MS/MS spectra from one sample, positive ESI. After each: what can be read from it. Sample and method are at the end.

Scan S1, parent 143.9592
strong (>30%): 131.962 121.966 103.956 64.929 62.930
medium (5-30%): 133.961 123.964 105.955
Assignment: Likely inorganic or metal-containing ion. RT 11.9 min.

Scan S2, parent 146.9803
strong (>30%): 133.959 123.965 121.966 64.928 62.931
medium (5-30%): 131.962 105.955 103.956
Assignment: Likely inorganic or metal-containing ion. RT 11.7 min.

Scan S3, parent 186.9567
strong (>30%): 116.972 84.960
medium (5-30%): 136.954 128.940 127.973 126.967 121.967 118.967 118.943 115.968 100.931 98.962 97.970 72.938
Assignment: Likely inorganic or metal-containing ion. RT 12.4 min.

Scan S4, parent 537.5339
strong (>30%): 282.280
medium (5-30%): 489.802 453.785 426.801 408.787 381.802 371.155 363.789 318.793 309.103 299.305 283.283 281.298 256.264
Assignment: [M+H]+ of C34H68N2O2; a weak lead is N-[2-(hexadecanoylamino)ethyl]hexadecanamide, CCCCCCCCCCCCCCCC(=O)NCCNC(=O)CCCCCCCCCCCCCCC or something close to it. Class: Fatty Acyls. RT 10.1 min.
Fragment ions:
- 256.264 C16H34NO+
- 282.280 C18H36NO+
Chance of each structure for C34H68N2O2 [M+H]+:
- N-[2-(hexadecanoylamino)ethyl]hexadecanamide, CCCCCCCCCCCCCCCC(=O)NCCNC(=O)CCCCCCCCCCCCCCC: 0.65
- other: 0.35

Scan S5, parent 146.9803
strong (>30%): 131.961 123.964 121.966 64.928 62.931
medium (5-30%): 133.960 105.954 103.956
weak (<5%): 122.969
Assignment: Likely inorganic or metal-containing ion. RT 12.1 min.

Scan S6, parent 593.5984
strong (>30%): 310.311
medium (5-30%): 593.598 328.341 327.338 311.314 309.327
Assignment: [M+H]+ of C38H76N2O2; probably CCCCCCCCCCCCCCCCCC(=O)NCCNC(=O)CCCCCCCCCCCCCCCCC or a near isomer. Class: Fatty Acyls. RT 12.1 min.
Fragment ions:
- 309.327 C20H41N2+
- 310.311 C20H40NO+
- 327.338 C20H43N2O+
- 593.598 precursor
Chance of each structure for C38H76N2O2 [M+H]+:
- CCCCCCCCCCCCCCCCCC(=O)NCCNC(=O)CCCCCCCCCCCCCCCCC: 0.75
- other: 0.25

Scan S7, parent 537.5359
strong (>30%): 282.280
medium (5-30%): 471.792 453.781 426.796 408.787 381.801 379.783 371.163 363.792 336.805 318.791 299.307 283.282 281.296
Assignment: [M+H]+ of C34H68N2O2; a weak lead is N-[2-(hexadecanoylamino)ethyl]hexadecanamide, CCCCCCCCCCCCCCCC(=O)NCCNC(=O)CCCCCCCCCCCCCCC or something close to it. RT 10.7 min.

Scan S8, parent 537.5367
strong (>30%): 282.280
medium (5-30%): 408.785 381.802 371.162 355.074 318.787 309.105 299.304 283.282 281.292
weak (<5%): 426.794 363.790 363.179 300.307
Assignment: [M+H]+ of C34H68N2O2; a weak lead is N-[2-(hexadecanoylamino)ethyl]hexadecanamide, CCCCCCCCCCCCCCCC(=O)NCCNC(=O)CCCCCCCCCCCCCCC or something close to it. Class: Fatty Acyls. This scan alone may not settle the call. RT 10.1 min.
Fragment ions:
- 282.280 C18H36NO+
Chance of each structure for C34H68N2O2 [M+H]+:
- N-[2-(hexadecanoylamino)ethyl]hexadecanamide, CCCCCCCCCCCCCCCC(=O)NCCNC(=O)CCCCCCCCCCCCCCC: 0.68
- other: 0.32

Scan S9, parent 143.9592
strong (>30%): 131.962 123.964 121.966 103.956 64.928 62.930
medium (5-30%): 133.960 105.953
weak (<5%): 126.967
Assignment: Likely inorganic or metal-containing ion. RT 11.4 min.

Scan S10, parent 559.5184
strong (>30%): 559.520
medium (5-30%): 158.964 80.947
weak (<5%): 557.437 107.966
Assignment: Likely inorganic or metal-containing ion. This scan alone may not settle the call. RT 12.1 min.

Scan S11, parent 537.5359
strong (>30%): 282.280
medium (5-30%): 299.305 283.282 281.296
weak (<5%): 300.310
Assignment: [M+H]+ of C34H68N2O2; a weak lead is N-[2-(hexadecanoylamino)ethyl]hexadecanamide, CCCCCCCCCCCCCCCC(=O)NCCNC(=O)CCCCCCCCCCCCCCC or something close to it. Class: Fatty Acyls. RT 11.5 min.
Fragment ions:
- 281.296 C18H37N2+
- 282.280 C18H36NO+
- 299.305 C18H39N2O+
Chance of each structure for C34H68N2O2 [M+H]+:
- N-[2-(hexadecanoylamino)ethyl]hexadecanamide, CCCCCCCCCCCCCCCC(=O)NCCNC(=O)CCCCCCCCCCCCCCC: 0.68
- other: 0.32

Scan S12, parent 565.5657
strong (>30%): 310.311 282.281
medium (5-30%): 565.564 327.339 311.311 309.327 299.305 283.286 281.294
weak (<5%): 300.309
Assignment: [M+H]+ of C36H72N2O2; probably N-[2-(hexadecanoylamino)ethyl]octadecanamide, CCCCCCCCCCCCCCCCCC(=O)NCCNC(=O)CCCCCCCCCCCCCCC or a near isomer. RT 10.6 min.

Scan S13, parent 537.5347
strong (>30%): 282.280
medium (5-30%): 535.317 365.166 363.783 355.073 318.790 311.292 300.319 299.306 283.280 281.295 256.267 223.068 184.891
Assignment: [M+H]+ of C34H68N2O2; a weak lead is N-[2-(hexadecanoylamino)ethyl]hexadecanamide, CCCCCCCCCCCCCCCC(=O)NCCNC(=O)CCCCCCCCCCCCCCC or something close to it. This scan alone may not settle the call. RT 9.6 min.
Fragment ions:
- 281.295 C18H37N2+
- 282.280 C18H36NO+
- 299.306 C18H39N2O+
Chance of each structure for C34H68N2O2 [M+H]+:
- N-[2-(hexadecanoylamino)ethyl]hexadecanamide, CCCCCCCCCCCCCCCC(=O)NCCNC(=O)CCCCCCCCCCCCCCC: 0.56
- 2-hexyl-N-[2-(2-hexyldecanoylamino)ethyl]decanamide, CCCCCCCCC(CCCCCC)C(=O)NCCNC(=O)C(CCCCCC)CCCCCCCC: 0.03
- other: 0.41

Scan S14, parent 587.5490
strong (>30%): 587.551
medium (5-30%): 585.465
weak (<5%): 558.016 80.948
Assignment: Composition C36H72N2NaO2+; not identified further. This ion alone may not settle the call. RT 10.0 min.

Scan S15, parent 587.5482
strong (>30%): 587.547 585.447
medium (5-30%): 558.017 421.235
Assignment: Composition C36H72N2NaO2+; not identified further. This ion alone may not settle the call. RT 11.0 min.

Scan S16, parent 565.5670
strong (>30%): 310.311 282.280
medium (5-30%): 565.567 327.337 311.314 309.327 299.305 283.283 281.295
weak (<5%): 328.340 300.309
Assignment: [M+H]+ of C36H72N2O2; probably N-[2-(hexadecanoylamino)ethyl]octadecanamide, CCCCCCCCCCCCCCCCCC(=O)NCCNC(=O)CCCCCCCCCCCCCCC or a near isomer. Class: Fatty Acyls. RT 10.1 min.
Fragment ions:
- 281.295 C18H37N2+
- 282.280 C18H36NO+
- 299.305 C18H39N2O+
- 309.327 C20H41N2+
- 310.311 C20H40NO+
- 327.337 C20H43N2O+
- 565.567 precursor
Chance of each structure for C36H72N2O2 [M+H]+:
- N-[2-(hexadecanoylamino)ethyl]octadecanamide, CCCCCCCCCCCCCCCCCC(=O)NCCNC(=O)CCCCCCCCCCCCCCC: 0.73
- other: 0.27

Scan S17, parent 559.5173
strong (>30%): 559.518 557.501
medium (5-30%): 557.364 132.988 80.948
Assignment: Likely inorganic or metal-containing ion. RT 11.2 min.

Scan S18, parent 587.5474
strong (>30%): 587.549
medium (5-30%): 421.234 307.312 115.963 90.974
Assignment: Likely inorganic or metal-containing ion. This scan alone may not settle the call. RT 11.4 min.

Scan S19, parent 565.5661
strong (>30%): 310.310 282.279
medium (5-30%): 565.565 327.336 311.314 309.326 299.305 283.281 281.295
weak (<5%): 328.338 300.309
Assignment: [M+H]+ of C36H72N2O2; probably N-[2-(hexadecanoylamino)ethyl]octadecanamide, CCCCCCCCCCCCCCCCCC(=O)NCCNC(=O)CCCCCCCCCCCCCCC or a near isomer. Class: Fatty Acyls. RT 10.0 min.
Fragment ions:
- 281.295 C18H37N2+
- 282.279 C18H36NO+
- 299.305 C18H39N2O+
- 309.326 C20H41N2+
- 310.310 C20H40NO+
- 327.336 C20H43N2O+
- 565.565 precursor
Chance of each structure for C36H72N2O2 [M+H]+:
- N-[2-(hexadecanoylamino)ethyl]octadecanamide, CCCCCCCCCCCCCCCCCC(=O)NCCNC(=O)CCCCCCCCCCCCCCC: 0.73
- other: 0.27

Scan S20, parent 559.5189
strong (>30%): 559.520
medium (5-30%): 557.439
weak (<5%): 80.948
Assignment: Likely inorganic or metal-containing ion. This scan alone may not settle the call. RT 11.4 min.

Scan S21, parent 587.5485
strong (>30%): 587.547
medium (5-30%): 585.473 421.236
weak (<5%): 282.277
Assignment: Likely inorganic or metal-containing ion. This scan alone may not settle the call. RT 11.4 min.

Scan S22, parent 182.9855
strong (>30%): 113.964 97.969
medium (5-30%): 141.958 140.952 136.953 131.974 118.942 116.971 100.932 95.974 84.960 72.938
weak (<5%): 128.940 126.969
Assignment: Likely inorganic or metal-containing ion. RT 12.5 min.

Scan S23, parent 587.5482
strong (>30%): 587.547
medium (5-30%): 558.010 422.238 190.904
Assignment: Composition C36H72N2NaO2+; not identified further. This ion alone may not settle the call. RT 10.6 min.

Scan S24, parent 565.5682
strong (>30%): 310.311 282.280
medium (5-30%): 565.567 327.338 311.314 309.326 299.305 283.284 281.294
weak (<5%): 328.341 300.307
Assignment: [M+H]+ of C36H72N2O2; probably N-[2-(hexadecanoylamino)ethyl]octadecanamide, CCCCCCCCCCCCCCCCCC(=O)NCCNC(=O)CCCCCCCCCCCCCCC or a near isomer. Class: Fatty Acyls. RT 9.9 min.
Fragment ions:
- 282.280 C18H36NO+
- 299.305 C18H39N2O+
- 309.326 C20H41N2+
- 310.311 C20H40NO+
- 327.338 C20H43N2O+
- 565.567 precursor
Chance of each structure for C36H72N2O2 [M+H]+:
- N-[2-(hexadecanoylamino)ethyl]octadecanamide, CCCCCCCCCCCCCCCCCC(=O)NCCNC(=O)CCCCCCCCCCCCCCC: 0.73
- other: 0.27

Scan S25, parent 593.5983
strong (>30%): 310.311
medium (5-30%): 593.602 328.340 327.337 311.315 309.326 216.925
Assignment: [M+H]+ of C38H76N2O2; probably CCCCCCCCCCCCCCCCCC(=O)NCCNC(=O)CCCCCCCCCCCCCCCCC or a near isomer. Class: Fatty Acyls. RT 12.1 min.
Fragment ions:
- 309.326 C20H41N2+
- 310.311 C20H40NO+
- 327.337 C20H43N2O+
- 593.602 precursor
Chance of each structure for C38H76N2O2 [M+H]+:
- CCCCCCCCCCCCCCCCCC(=O)NCCNC(=O)CCCCCCCCCCCCCCCCC: 0.75
- other: 0.25

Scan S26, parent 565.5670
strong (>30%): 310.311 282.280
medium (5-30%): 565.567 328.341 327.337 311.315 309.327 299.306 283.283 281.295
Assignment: [M+H]+ of C36H72N2O2; probably N-[2-(hexadecanoylamino)ethyl]octadecanamide, CCCCCCCCCCCCCCCCCC(=O)NCCNC(=O)CCCCCCCCCCCCCCC or a near isomer. Class: Fatty Acyls. RT 10.0 min.
Fragment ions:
- 281.295 C18H37N2+
- 282.280 C18H36NO+
- 299.306 C18H39N2O+
- 309.327 C20H41N2+
- 310.311 C20H40NO+
- 327.337 C20H43N2O+
- 565.567 precursor
Chance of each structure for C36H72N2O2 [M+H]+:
- N-[2-(hexadecanoylamino)ethyl]octadecanamide, CCCCCCCCCCCCCCCCCC(=O)NCCNC(=O)CCCCCCCCCCCCCCC: 0.73
- other: 0.27

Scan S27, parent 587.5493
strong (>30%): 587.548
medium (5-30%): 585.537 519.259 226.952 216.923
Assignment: Likely inorganic or metal-containing ion. RT 11.9 min.

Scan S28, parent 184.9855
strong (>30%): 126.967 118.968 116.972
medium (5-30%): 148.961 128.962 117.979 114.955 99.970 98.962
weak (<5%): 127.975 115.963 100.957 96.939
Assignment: Likely inorganic or metal-containing ion. RT 12.2 min.

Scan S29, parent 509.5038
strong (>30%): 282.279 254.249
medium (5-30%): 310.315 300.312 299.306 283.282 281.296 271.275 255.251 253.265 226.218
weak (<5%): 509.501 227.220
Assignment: [M+H]+ of C32H64N2O2; a weak lead is N-[2-(tetradecanoylamino)ethyl]hexadecanamide, CCCCCCCCCCCCCCCC(=O)NCCNC(=O)CCCCCCCCCCCCC or something close to it. Class: Fatty Acyls. RT 10.7 min.
Fragment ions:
- 254.249 C16H32NO+
- 271.275 C16H35N2O+
- 281.296 C18H37N2+
- 282.279 C18H36NO+
- 299.306 C18H39N2O+
- 509.501 precursor
Chance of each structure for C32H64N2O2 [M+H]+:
- N-[2-(tetradecanoylamino)ethyl]hexadecanamide, CCCCCCCCCCCCCCCC(=O)NCCNC(=O)CCCCCCCCCCCCC: 0.50
- other: 0.50

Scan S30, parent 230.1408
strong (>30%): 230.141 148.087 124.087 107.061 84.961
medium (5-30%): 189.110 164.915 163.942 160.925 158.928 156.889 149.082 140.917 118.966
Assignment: Best ion formula, uncertain: C12H16N5+. This scan alone may not settle the call. RT 12.3 min.
Fragment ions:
- 107.061 C6H7N2+
- 124.087 C6H10N3+
- 148.087 C8H10N3+
- 149.082 C7H9N4+
- 230.141 precursor

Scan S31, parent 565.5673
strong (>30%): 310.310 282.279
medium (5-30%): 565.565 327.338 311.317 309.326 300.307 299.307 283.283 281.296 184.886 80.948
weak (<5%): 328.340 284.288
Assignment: [M+H]+ of C36H72N2O2; probably N-[2-(hexadecanoylamino)ethyl]octadecanamide, CCCCCCCCCCCCCCCCCC(=O)NCCNC(=O)CCCCCCCCCCCCCCC or a near isomer. Class: Fatty Acyls. RT 9.9 min.
Fragment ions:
- 282.279 C18H36NO+
- 299.307 C18H39N2O+
- 309.326 C20H41N2+
- 310.310 C20H40NO+
- 327.338 C20H43N2O+
- 565.565 precursor
Chance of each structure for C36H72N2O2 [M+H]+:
- N-[2-(hexadecanoylamino)ethyl]octadecanamide, CCCCCCCCCCCCCCCCCC(=O)NCCNC(=O)CCCCCCCCCCCCCCC: 0.73
- other: 0.27

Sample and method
Source: Acinonyx jubatus
MS platform: maXis
Sample metadata: treatment: diet transition phase 2; extract: 50% methanol; method: C18 UHPLC, maXis Q-TOF, positive mode; material: feces
Project: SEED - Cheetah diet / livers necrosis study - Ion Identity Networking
Keywords: cheetah, liver, diet, food, fecal
